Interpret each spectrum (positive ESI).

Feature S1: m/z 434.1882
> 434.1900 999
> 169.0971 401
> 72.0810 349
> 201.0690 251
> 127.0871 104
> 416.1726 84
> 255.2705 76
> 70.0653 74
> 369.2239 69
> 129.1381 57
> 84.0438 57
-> Tentative composition C17H32N5O4S2+. tR 25 s.
Annotated peaks: 70.0653 C4H8N+; 72.0810 C4H10N+; 84.0438 C4H6NO+; 127.0871 C6H11N2O+; 129.1381 C7H17N2+; 169.0971 C8H13N2O2+; 434.1900 precursor

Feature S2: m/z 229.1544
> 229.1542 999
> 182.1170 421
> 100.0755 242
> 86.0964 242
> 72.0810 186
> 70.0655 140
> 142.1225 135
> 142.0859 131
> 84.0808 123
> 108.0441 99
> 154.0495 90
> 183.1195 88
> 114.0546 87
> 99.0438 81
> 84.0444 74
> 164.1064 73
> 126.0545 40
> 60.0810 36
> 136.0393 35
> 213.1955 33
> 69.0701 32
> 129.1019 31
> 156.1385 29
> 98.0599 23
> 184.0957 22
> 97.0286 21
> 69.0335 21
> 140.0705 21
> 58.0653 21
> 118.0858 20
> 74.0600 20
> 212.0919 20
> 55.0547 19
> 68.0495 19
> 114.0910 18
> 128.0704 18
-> The ion is C11H21N2O3+. This scan alone may not settle the call. tR 25 s.
Chance of each structure for C11H20N2O3 [M]+: Tmap, CC(C(=O)N1CCCC1C(=O)[O-])[N+](C)(C)C 10%; none of these 90%
Annotated peaks: 55.0547 C4H7+; 58.0653 C3H8N+; 60.0810 C3H10N+; 68.0495 C4H6N+; 69.0335 C4H5O+; 69.0701 C5H9+; 70.0655 C4H8N+; 72.0810 C4H10N+; 74.0600 C3H8NO+; 84.0444 C4H6NO+; 84.0808 C5H10N+; 86.0964 C5H12N+; 97.0286 C5H5O2+; 98.0599 C5H8NO+; 99.0438 C5H7O2+; 100.0755 C5H10NO+; 108.0441 C6H6NO+; 114.0546 C5H8NO2+; 114.0910 C6H12NO+; 118.0858 C5H12NO2+; 126.0545 C6H8NO2+; 128.0704 C6H10NO2+; 129.1019 C6H13N2O+; 140.0705 C7H10NO2+ (C4H11NO lost); 142.0859 C7H12NO2+ (C4H9NO lost); 142.1225 C8H16NO+ (C3H5NO2 lost); 156.1385 C9H18NO+ (C2H3NO2 lost); 164.1064 C10H14NO+ (CH7NO2 lost); 182.1170 C10H16NO2+ (CH5NO lost); 184.0957 C9H14NO3+ (C2H7N lost); 229.1542 precursor

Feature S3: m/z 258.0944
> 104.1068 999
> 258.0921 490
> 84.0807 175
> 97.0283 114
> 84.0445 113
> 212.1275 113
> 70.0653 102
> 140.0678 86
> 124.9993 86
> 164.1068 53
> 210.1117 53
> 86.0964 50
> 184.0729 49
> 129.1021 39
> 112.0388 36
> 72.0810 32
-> Tentative composition C9H17NNaO6+. This ion alone may not settle the call. tR 27 s.
Annotated peaks: 70.0653 C4H8N+; 84.0445 C4H6NO+; 84.0807 C5H10N+; 86.0964 C5H12N+; 97.0283 C5H5O2+; 104.1068 C5H14NO+; 140.0678 C5H11NNaO2+; 258.0921 precursor

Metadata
Organism or sample type: Rattus norvegicus
MS platform: Q Exactive
Extract: 50% MeOH
Material: cecum
Method: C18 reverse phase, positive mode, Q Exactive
Setting: site NY
Title: CMI - SEED - Cecum Metabolomics
